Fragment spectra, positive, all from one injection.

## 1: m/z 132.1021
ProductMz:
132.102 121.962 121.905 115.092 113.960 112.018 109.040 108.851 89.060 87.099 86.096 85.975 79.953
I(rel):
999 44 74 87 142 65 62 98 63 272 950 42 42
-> [M+H]+ of C6H13NO2; a weak lead is Leucine, CC(C)CC(N)C(=O)O or something close to it. Likely class: Carboxylic acids and derivatives. This scan alone may not settle the call. (p = 0.67). Retention 2.6 min.
Peak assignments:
- 132.102: C6H14NO2+ (precursor)
- 89.060: C4H9O2+ loss of C2H5N
- 86.096: C5H12N+ loss of CH2O2
Ranked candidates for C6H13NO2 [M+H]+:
- Leucine, CC(C)CC(N)C(=O)O 0.67
- Isoleucine, CCC(C)C(N)C(=O)O 0.04
- none of these 0.29

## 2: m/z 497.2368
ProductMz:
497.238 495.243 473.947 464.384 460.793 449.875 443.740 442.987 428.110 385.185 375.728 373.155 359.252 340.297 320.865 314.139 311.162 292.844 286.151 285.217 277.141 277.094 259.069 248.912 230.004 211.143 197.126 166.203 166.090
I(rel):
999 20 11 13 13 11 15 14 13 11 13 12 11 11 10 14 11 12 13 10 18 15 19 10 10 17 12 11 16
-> Ion formula probably C20H42KO11+. Another ion of the same compound would help confirm this. Retention 2.8 min.

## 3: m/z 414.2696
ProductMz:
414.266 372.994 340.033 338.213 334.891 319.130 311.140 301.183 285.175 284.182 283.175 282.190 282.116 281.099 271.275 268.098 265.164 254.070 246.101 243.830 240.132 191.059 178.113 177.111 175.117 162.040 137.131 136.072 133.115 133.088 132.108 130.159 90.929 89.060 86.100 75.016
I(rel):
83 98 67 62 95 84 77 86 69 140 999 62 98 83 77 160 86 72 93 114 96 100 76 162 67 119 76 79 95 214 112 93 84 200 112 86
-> By mass alone: 130.159 C8H20N+, 89.060 C4H9O2+. Often a marker: 89.060 (polyethylene glycol unit); isomers are possible. Retention 2.2 min.

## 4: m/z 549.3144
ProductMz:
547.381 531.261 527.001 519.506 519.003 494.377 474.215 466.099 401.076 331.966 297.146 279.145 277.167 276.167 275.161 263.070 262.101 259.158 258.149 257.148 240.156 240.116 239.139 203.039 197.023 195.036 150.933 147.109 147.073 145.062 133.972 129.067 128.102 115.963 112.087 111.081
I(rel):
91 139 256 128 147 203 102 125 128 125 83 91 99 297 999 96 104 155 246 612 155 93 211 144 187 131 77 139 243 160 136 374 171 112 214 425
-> Composition C24H45N4O10+; not identified further. This scan alone may not settle the call. (p = 0.94). Retention 2.1 min.
Peak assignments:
- 275.161: C12H23N2O5+
- 262.101: C9H16N3O6+
- 257.148: C12H21N2O4+
- 240.156: C8H22N3O5+
- 239.139: C12H19N2O3+
- 145.062: C5H9N2O3+
- 133.972: C2NO6+
- 129.067: C5H9N2O2+
- 112.087: C5H10N3+
- 111.081: C7H11O+

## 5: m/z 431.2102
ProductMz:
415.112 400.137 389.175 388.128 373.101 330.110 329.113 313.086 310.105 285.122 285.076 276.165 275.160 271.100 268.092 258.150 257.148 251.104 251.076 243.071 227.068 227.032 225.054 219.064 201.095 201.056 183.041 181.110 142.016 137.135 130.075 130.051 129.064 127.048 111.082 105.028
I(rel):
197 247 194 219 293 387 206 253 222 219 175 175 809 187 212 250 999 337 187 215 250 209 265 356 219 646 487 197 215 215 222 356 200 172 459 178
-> By mass alone: 111.082 C7H11O+. Retention 2.1 min.

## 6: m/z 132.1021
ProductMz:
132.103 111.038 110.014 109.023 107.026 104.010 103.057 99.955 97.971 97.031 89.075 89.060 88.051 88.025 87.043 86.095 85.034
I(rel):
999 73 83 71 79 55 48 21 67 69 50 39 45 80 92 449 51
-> C6H14NO2+; most likely C6H13NO2 as [M+H]+. No structure assigned. Retention 1.9 min.

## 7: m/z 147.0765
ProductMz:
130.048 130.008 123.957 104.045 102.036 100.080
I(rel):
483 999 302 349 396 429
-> C5H11N2O3+; most likely C5H10N2O3 as [M+H]+. No structure assigned. Some main peaks are unassigned, so the spectrum may be mixed. Retention 2.1 min.

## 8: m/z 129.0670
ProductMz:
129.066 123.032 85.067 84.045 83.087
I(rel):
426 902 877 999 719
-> Ion formula probably C5H9N2O2+. Another ion of the same compound would help confirm this. Retention 2.1 min.

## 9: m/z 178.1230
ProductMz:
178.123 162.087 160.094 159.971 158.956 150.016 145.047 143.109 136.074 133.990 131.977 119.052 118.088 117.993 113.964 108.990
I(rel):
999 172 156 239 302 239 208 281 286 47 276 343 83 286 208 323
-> Ion formula probably C11H16NO+. This scan alone may not settle the call. Some main peaks are unassigned, so the spectrum may be mixed. Retention 1.6 min.

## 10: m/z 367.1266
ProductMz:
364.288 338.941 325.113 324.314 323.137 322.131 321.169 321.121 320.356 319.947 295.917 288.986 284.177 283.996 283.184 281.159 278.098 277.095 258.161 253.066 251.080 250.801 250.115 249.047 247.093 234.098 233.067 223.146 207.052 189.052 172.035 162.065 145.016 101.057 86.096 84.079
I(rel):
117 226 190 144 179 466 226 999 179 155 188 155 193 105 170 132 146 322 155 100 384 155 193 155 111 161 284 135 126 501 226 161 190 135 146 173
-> Losses from the precursor: CO2 to 323.137, CH2O2 to 321.121. By mass alone: 86.096 C5H12N+, 84.079 C5H10N+. Often a marker: 84.079 (lysine or pipecolate immonium); isomers are possible. Tentative formulas, best first: C18H18F3N2O3+ 0.28. Retention 2.2 min.

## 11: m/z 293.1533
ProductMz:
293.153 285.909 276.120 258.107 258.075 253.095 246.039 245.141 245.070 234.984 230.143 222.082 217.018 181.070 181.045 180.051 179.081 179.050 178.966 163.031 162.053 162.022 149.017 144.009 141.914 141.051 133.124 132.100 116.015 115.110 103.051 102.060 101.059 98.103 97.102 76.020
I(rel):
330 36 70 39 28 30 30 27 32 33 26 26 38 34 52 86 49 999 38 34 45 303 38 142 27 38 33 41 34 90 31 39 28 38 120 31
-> Ion formula probably C12H25N2O4S+. This scan alone may not settle the call. (p = 0.73). Retention 2.3 min.
Peak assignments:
- 293.153: C12H25N2O4S+ (precursor)
- 179.081: C9H11N2O2+ loss of C3H14O2S
- 179.050: C5H11N2O3S+ loss of C7H14O
- 162.022: C5H8NO3S+ loss of C7H17NO
- 97.102: C7H13+ loss of C5H12N2O4S
Ranked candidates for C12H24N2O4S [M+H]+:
- S-(1-hydroxy-3-methylhexan-3-yl)-cysteinylglycine, CCCC(C)(CCO)SCC(N)C(=O)NCC(=O)O 0.24
- none of these 0.76

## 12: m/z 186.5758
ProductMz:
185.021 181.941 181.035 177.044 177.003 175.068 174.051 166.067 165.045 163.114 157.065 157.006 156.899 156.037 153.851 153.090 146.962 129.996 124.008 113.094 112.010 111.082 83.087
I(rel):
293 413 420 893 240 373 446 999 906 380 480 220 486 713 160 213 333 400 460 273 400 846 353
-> No annotation. Retention 2.1 min.

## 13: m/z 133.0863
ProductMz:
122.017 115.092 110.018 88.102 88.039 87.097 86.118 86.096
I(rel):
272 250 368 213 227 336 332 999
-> By mass alone: 88.039 C3H6NO2+. Retention 2.5 min.

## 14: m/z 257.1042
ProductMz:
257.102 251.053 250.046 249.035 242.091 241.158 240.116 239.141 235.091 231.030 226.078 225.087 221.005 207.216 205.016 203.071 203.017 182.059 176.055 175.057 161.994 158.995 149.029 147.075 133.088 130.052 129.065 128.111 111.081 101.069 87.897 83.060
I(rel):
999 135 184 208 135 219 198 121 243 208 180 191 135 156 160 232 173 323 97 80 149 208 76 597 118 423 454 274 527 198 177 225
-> Losses from the precursor: 3 H2O to 203.071. Retention 2.8 min.

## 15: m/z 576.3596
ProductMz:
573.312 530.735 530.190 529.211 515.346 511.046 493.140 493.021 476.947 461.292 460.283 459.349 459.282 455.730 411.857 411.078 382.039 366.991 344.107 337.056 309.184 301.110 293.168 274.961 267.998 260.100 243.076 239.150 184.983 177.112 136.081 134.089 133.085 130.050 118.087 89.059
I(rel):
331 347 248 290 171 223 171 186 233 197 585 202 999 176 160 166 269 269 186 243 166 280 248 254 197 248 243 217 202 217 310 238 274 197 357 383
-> By mass alone: 118.087 C5H12NO2+, 89.059 C4H9O2+. Often a marker: 89.059 (polyethylene glycol unit); isomers are possible. Retention 2.8 min.

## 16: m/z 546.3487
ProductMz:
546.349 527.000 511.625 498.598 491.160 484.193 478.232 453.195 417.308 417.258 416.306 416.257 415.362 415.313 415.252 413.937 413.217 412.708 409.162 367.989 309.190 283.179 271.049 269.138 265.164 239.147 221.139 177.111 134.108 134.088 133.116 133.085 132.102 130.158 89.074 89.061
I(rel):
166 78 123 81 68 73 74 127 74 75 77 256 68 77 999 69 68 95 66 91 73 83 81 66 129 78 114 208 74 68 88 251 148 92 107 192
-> Ion formula probably C24H52NO12+. (p = 0.58). Retention 2.6 min.
Peak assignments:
- 546.349: C24H52NO12+ (precursor)
- 415.252: C18H39O10+ loss of C6H13NO2
- 309.190: C14H29O7+
- 269.138: C14H21O5+
- 265.164: C12H25O6+
- 239.147: C10H23O6+
- 221.139: C10H21O5+
- 177.111: C8H17O4+
- 133.085: C6H13O3+
- 132.102: C6H14NO2+
- 130.158: C8H20N+
- 89.061: C4H9O2+
Ranked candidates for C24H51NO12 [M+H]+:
- NCCOCCOCCOCCOCCOCCOCCOCCOCCOCCOCCOCCO 0.38
- none of these 0.62

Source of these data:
Species: Homo sapiens
MS platform: maXis
Run details: treatment: common beauty products applied; method: C18 positive ESI, maXis Q-TOF; clinical group: healthy; time: week 6; material: skin swab, Armpit
Title: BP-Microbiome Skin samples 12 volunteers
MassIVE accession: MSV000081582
